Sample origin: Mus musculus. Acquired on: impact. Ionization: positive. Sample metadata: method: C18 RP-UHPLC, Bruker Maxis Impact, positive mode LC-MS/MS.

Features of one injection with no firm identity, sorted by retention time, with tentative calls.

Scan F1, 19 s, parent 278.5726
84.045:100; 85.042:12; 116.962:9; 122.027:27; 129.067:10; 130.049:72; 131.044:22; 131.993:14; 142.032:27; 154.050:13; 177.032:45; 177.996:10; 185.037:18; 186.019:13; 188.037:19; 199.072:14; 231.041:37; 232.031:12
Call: Not annotated.

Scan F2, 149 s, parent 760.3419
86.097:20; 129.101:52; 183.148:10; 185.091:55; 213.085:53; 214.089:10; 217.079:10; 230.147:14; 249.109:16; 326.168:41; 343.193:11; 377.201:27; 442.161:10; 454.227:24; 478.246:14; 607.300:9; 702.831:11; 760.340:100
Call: By mass alone: 86.097 C5H12N+.

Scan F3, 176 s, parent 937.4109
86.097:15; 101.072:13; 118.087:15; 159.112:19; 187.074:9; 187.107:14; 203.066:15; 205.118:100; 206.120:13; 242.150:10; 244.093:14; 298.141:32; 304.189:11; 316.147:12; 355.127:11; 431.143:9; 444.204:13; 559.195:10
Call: By mass alone: 118.087 C5H12NO2+, 101.072 C4H9N2O+, 86.097 C5H12N+.

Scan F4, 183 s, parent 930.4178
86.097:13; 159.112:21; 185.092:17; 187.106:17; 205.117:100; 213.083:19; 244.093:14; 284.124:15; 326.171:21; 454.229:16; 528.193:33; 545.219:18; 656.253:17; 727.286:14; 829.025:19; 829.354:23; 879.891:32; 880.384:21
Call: By mass alone: 86.097 C5H12N+.
